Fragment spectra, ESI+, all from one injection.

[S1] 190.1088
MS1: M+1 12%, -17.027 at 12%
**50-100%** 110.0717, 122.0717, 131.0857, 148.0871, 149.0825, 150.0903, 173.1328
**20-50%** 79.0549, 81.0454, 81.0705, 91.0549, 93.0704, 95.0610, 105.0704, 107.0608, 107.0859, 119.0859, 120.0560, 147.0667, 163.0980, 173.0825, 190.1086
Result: Best ion formula, uncertain: C9H12N5+. Estimated probability 0.78. Observed at 14.9 min. Collision energy 55.
Assigned peaks: 190.1086 = C9H12N5+ precursor; 173.0825 = C9H9N4+ loss of NH3; 163.0980 = C8H11N4+ loss of HCN; 150.0903 = C7H10N4+•; 149.0825 = C7H9N4+ loss of C2H3N; 148.0871 = C8H10N3+ loss of CH2N2; 147.0667 = C7H7N4+ loss of C2H5N; 122.0717 = C6H8N3+ loss of C3H4N2; 120.0560 = C6H6N3+ loss of C3H6N2; 110.0717 = C5H8N3+ loss of C4H4N2; 107.0608 = C6H7N2+ loss of C3H5N3; 95.0610 = C5H7N2+ loss of C4H5N3; 81.0705 = C6H9+; 81.0454 = C4H5N2+; 79.0549 = C6H7+

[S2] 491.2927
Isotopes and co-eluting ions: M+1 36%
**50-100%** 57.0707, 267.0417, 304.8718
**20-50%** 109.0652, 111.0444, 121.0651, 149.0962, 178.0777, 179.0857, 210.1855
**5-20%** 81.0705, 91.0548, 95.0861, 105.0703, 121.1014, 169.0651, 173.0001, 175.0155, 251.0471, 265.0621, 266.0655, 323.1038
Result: Likely formula C28H43O5P ([M+H]+, ion C28H44O5P+). Estimated probability 0.91. Observed at 14.9 min. Collision energy 55.
Assigned peaks: 251.0471 = C12H12O4P+; 179.0857 = C14H11+; 178.0777 = C14H10+•; 175.0155 = C6H8O4P+; 173.0001 = C6H6O4P+; 169.0651 = C12H9O+; 149.0962 = C10H13O+; 121.1014 = C9H13+; 121.0651 = C8H9O+; 111.0444 = C6H7O2+; 109.0652 = C7H9O+; 105.0703 = C8H9+; 95.0861 = C7H11+; 91.0548 = C7H7+; 81.0705 = C6H9+; 57.0707 = C4H9+

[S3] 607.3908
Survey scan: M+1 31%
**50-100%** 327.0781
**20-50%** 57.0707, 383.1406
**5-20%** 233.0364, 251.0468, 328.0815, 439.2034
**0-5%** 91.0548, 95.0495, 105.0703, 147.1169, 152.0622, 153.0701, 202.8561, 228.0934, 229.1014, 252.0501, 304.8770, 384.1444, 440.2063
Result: Likely formula C38H55O4P ([M+H]+, ion C38H56O4P+). Observed at 14.9 min. Collision energy 55.

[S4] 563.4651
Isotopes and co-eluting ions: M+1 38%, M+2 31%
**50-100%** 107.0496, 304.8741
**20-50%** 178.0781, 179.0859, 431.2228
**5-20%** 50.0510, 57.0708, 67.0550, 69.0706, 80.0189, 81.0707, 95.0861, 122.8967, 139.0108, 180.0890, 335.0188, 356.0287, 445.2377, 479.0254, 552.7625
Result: Low-mass fragments fit 107.0496 C7H7O+, 95.0861 C7H11+, 81.0707 C6H9+, 69.0706 C5H9+. Observed at 14.9 min. Collision energy 55.

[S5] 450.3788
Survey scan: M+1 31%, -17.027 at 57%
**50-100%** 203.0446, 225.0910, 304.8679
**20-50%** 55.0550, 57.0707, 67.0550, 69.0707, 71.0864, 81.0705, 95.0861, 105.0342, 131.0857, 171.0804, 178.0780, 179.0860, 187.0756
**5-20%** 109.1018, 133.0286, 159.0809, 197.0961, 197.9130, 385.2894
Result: Best ion formula, uncertain: C24H52NO6+. This scan alone may not settle the call. Observed at 14.9 min. Collision energy 55.

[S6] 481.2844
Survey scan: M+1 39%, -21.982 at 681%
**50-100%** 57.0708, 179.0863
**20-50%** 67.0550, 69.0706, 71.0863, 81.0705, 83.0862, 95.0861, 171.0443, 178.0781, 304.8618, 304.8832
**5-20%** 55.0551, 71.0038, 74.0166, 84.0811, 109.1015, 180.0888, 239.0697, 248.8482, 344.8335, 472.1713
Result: Low-mass fragments fit 109.1015 C8H13+, 95.0861 C7H11+, 84.0811 C5H10N+, 83.0862 C6H11+, 81.0705 C6H9+, 71.0863 C5H11+, 69.0706 C5H9+, 67.0550 C5H7+. Observed at 15.0 min. Collision energy 55.

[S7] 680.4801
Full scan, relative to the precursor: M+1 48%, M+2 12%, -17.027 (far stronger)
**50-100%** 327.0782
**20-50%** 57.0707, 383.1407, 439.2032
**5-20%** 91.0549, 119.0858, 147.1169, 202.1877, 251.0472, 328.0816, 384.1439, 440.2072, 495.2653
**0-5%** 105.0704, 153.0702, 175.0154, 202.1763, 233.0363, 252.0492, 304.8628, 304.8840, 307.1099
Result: Likely formula C42H63O4P ([M+NH4]+, ion C42H67NO4P+). Observed at 14.9 min. Collision energy 55.

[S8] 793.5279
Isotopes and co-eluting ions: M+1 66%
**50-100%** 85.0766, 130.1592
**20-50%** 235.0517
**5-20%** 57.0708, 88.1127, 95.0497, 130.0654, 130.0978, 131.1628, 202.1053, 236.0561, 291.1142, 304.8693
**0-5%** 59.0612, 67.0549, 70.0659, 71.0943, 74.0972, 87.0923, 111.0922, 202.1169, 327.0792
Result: Low-mass fragments fit 130.1592 C8H20N+, 130.0978 C5H12N3O+, 130.0654 C9H8N+, 95.0497 C6H7O+, 88.1127 C5H14N+, 85.0766 C4H9N2+. Observed at 14.9 min. Collision energy 55.

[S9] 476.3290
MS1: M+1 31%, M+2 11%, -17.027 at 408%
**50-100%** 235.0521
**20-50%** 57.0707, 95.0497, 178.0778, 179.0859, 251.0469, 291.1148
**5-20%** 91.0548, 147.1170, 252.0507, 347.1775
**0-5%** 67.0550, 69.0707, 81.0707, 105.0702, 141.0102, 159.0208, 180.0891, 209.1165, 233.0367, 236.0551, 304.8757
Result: Best ion formula, uncertain: C28H47NO3P+. The call may need more than this one scan. Estimated probability 0.61. Observed at 14.9 min. Collision energy 55.
Assigned peaks: 347.1775 = C20H28O3P+; 291.1148 = C16H20O3P+; 235.0521 = C12H12O3P+; 179.0859 = C14H11+; 147.1170 = C11H15+; 91.0548 = C7H7+; 57.0707 = C4H9+

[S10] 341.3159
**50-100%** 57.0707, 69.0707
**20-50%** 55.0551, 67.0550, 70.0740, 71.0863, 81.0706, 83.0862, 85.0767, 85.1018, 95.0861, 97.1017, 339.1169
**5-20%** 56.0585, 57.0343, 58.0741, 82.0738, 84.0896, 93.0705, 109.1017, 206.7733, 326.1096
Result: Best ion formula, uncertain: C20H41N2O2+. The call may need more than this one scan. Estimated probability 0.73. The spectrum may be mixed. Observed at 14.9 min. Collision energy 55.
Possible structures for C20H40N2O2 [M+H]+ (probability): CCCCCCCCCCCCCCCC(=O)NCCCC(N)=O (in silico): 10%; none of these: 90%
Assigned peaks: 109.1017 = C8H13+; 97.1017 = C7H13+; 95.0861 = C7H11+; 93.0705 = C7H9+; 85.1018 = C6H13+; 85.0767 = C4H9N2+; 83.0862 = C6H11+; 81.0706 = C6H9+; 71.0863 = C5H11+; 69.0707 = C5H9+; 67.0550 = C5H7+; 57.0707 = C4H9+; 57.0343 = C3H5O+; 55.0551 = C4H7+

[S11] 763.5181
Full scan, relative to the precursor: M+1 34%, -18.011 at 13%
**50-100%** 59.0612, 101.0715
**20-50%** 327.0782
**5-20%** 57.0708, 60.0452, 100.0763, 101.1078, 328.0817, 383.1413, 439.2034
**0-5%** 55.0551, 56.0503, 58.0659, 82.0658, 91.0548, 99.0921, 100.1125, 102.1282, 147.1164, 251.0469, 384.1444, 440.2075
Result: Low-mass fragments fit 101.1078 C5H13N2+, 101.0715 C4H9N2O+, 100.0763 C5H10NO+. Observed at 14.9 min. Collision energy 55.

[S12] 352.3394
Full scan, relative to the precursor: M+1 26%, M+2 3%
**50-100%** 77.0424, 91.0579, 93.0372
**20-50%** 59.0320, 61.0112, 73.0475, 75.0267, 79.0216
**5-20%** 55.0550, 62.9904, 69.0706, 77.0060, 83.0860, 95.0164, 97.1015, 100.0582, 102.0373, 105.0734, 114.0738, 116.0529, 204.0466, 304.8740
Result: Low-mass fragments fit 97.1015 C7H13+, 83.0860 C6H11+, 69.0706 C5H9+. Observed at 15.0 min. Collision energy 55.

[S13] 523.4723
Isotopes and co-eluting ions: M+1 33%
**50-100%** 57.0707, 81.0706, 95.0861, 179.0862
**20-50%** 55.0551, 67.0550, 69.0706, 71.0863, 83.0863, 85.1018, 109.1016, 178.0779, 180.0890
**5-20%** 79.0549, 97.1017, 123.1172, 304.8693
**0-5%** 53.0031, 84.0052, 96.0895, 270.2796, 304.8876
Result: Likely formula C33H64O5 ([M+H-H2O]+, ion C33H63O4+). Class: Glycerolipids. This scan alone may not settle the call. Estimated probability 0.88. Observed at 14.9 min. Collision energy 55.
Assigned peaks: 123.1172 = C9H15+; 109.1016 = C8H13+; 97.1017 = C7H13+; 95.0861 = C7H11+; 85.1018 = C6H13+; 83.0863 = C6H11+; 81.0706 = C6H9+; 79.0549 = C6H7+; 71.0863 = C5H11+; 69.0706 = C5H9+; 67.0550 = C5H7+; 57.0707 = C4H9+; 55.0551 = C4H7+; 53.0031 = C3HO+

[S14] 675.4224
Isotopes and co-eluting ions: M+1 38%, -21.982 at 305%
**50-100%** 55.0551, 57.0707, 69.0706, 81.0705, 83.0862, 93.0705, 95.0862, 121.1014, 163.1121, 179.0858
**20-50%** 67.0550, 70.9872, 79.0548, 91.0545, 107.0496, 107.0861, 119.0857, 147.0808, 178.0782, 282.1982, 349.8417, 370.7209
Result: Low-mass fragments fit 163.1121 C11H15O+, 121.1014 C9H13+, 119.0857 C9H11+, 107.0861 C8H11+, 107.0496 C7H7O+, 95.0862 C7H11+, 93.0705 C7H9+, 91.0545 C7H7+, 83.0862 C6H11+, 81.0705 C6H9+, 79.0548 C6H7+, 69.0706 C5H9+, 67.0550 C5H7+. Possible markers: 91.0545 (benzyl or tropylium). Ranked ion formulas (unconfirmed): C40H60NaO7+ 0.08. Observed at 15.0 min. Collision energy 55.

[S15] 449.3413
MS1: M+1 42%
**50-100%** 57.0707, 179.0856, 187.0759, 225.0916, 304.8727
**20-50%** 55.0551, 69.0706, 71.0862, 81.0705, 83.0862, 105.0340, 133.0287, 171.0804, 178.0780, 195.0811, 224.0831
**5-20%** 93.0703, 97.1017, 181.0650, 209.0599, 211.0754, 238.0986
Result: Likely formula C31H44O2 ([M+H]+, ion C31H45O2+). Estimated probability 0.77. Observed at 14.9 min. Collision energy 55.
Possible structures (probability): CC(=CCC1=C(C)C(=O)c2ccccc2C1=O)CCC=C(C)CCCC(C)CCCC(C)C as [M+H]+: 14%; Phytonadione epoxide, (E,2S,3R)-, CC(=CCC12OC1(C)C(=O)c1ccccc1C2=O)CCCC(C)CCCC(C)CCCC(C)C as [M+H-H2O]+: 6%; C#CC(C)(CCCC(C)CCCC(C)CCCC(C)C)C1=C(C)C(=O)c2ccccc2C1=O as [M+H]+: 4%; none of these: 76%
Assigned peaks: 225.0916 = C15H13O2+; 211.0754 = C14H11O2+; 209.0599 = C14H9O2+; 195.0811 = C14H11O+; 187.0759 = C12H11O2+; 181.0650 = C13H9O+; 179.0856 = C14H11+; 178.0780 = C14H10+•; 171.0804 = C12H11O+; 133.0287 = C8H5O2+; 105.0340 = C7H5O+; 97.1017 = C7H13+; 93.0703 = C7H9+; 83.0862 = C6H11+; 81.0705 = C6H9+; 71.0862 = C5H11+; 69.0706 = C5H9+; 57.0707 = C4H9+; 55.0551 = C4H7+

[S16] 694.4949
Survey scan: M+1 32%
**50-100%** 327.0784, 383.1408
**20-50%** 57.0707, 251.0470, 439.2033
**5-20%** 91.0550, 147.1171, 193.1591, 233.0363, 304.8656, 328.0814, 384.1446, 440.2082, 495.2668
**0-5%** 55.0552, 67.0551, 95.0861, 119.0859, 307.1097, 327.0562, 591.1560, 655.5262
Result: Best ion formula, uncertain: C43H69NO4P+. Estimated probability 0.73. Observed at 15.0 min. Collision energy 55.
Assigned peaks: 495.2668 = C30H40O4P+; 327.0784 = C18H16O4P+; 251.0470 = C12H12O4P+; 233.0363 = C12H10O3P+; 193.1591 = C13H21O+; 147.1171 = C11H15+; 119.0859 = C9H11+; 91.0550 = C7H7+; 57.0707 = C4H9+

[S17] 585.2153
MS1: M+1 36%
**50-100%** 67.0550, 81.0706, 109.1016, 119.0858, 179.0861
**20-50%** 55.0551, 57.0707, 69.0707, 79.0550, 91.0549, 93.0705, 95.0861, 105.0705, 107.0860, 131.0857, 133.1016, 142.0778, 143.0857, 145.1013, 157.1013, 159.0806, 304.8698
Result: Best ion formula, uncertain: C35H34KN2O4+. Another ion of the same compound would help confirm this. Estimated probability 0.71. Observed at 15.0 min. Collision energy 55.
Assigned peaks: 179.0861 = C14H11+; 159.0806 = C11H11O+; 157.1013 = C12H13+; 145.1013 = C11H13+; 143.0857 = C11H11+; 142.0778 = C11H10+•; 133.1016 = C10H13+; 131.0857 = C10H11+; 119.0858 = C9H11+; 109.1016 = C8H13+; 107.0860 = C8H11+; 105.0705 = C8H9+; 95.0861 = C7H11+; 93.0705 = C7H9+; 91.0549 = C7H7+; 81.0706 = C6H9+; 79.0550 = C6H7+; 69.0707 = C5H9+; 67.0550 = C5H7+; 57.0707 = C4H9+; 55.0551 = C4H7+

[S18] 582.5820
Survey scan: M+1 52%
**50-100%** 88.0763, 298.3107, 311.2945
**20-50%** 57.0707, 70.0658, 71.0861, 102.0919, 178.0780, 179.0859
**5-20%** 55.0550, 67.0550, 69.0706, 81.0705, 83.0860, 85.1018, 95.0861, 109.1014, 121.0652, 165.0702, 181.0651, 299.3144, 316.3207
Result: Best ion formula, uncertain: C37H76NO3+. Estimated probability 0.76. Observed at 14.9 min. Collision energy 55.
Assigned peaks: 298.3107 = C19H40NO+; 121.0652 = C8H9O+; 109.1014 = C8H13+; 95.0861 = C7H11+; 85.1018 = C6H13+; 83.0860 = C6H11+; 81.0705 = C6H9+; 71.0861 = C5H11+; 69.0706 = C5H9+; 67.0550 = C5H7+; 57.0707 = C4H9+; 55.0550 = C4H7+

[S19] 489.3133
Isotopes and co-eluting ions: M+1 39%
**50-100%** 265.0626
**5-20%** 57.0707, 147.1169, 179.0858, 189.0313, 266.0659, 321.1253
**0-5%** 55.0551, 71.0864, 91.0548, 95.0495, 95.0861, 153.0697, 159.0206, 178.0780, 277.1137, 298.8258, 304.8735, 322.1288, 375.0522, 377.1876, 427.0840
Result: Tentatively bis(2,4-ditert-butylphenyl) methyl phosphate, COP(=O)(Oc1ccc(C(C)(C)C)cc1C(C)(C)C)Oc1ccc(C(C)(C)C)cc1C(C)(C)C or a related isomer (C29H45O4P, [M+H]+). Class: Organic phosphoric acids and derivatives. Estimated probability 0.52. Observed at 15.0 min. Collision energy 55.
Possible structures for C29H45O4P [M+H]+ (probability): bis(2,4-ditert-butylphenyl) methyl phosphate, COP(=O)(Oc1ccc(C(C)(C)C)cc1C(C)(C)C)Oc1ccc(C(C)(C)C)cc1C(C)(C)C: 40%; Cc1cc(C(C)(C)C)c(OP(=O)(O)Oc2ccc(C(C)(C)C)cc2C(C)(C)C)c(C(C)(C)C)c1 (in silico): 3%; none of these: 57%
Assigned peaks: 265.0626 = C13H14O4P+; 189.0313 = C7H10O4P+; 179.0858 = C14H11+; 147.1169 = C11H15+; 57.0707 = C4H9+

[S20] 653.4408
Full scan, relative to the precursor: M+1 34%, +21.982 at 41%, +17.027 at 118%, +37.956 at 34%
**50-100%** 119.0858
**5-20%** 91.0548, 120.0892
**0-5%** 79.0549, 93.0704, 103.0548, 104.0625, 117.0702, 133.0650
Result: Ranked ion formulas (unconfirmed): C40H61O7+ 0.73; C33H66O10P+ 0.17. If right, neutral C40H60O7, [M+H]+. If C40H61O7+: fragment formulas: 119.0858 C9H11+, 117.0702 C9H9+, 91.0548 C7H7+. Observed at 14.9 min. Collision energy 55.

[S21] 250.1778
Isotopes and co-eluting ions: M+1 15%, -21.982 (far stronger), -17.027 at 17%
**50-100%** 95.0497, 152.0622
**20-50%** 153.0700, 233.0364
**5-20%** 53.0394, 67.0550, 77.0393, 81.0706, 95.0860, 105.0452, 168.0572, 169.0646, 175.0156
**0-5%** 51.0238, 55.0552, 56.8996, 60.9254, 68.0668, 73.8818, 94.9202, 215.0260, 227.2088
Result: The ion is C13H25NNaO2+. Another ion of the same compound would help confirm this. Some main peaks are unassigned, so the spectrum may be mixed. Observed at 14.9 min. Collision energy 55.

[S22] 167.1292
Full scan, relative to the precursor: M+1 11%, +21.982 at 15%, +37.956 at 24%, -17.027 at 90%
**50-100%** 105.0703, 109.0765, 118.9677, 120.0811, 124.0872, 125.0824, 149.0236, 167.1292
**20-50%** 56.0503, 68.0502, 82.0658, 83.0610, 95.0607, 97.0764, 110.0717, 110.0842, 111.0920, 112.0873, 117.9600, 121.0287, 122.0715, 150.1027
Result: Best ion formula, uncertain: C8H15N4+. Estimated probability 0.81. Observed at 15.0 min. Collision energy 55.
Assigned peaks: 167.1292 = C8H15N4+ precursor; 150.1027 = C8H12N3+ loss of NH3; 125.0824 = C5H9N4+ loss of C3H6; 124.0872 = C6H10N3+ loss of C2H5N; 122.0715 = C6H8N3+ loss of C2H7N; 112.0873 = C5H10N3+ loss of C3H5N; 111.0920 = C6H11N2+ loss of C2H4N2; 110.0717 = C5H8N3+ loss of C3H7N; 109.0765 = C6H9N2+ loss of C2H6N2; 97.0764 = C5H9N2+ loss of C3H6N2; 95.0607 = C5H7N2+ loss of C3H8N2; 83.0610 = C4H7N2+ loss of C4H8N2; 82.0658 = C5H8N+ loss of C3H7N3; 68.0502 = C4H6N+ loss of C4H9N3; 56.0503 = C3H6N+

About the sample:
Sample origin: Bacteroides thetaiotaomicron
MS platform: Thermo Q-Exactive HF
Preparation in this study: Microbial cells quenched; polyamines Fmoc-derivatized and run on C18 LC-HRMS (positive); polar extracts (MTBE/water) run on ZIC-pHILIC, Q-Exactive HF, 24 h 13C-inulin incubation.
Run details: treatment: 13C-labelled inulin tracer; strain: ATCC 29148; time: 24 h; method: Fmoc-derivatization-LC-HRMS; material: microbial cells
Title: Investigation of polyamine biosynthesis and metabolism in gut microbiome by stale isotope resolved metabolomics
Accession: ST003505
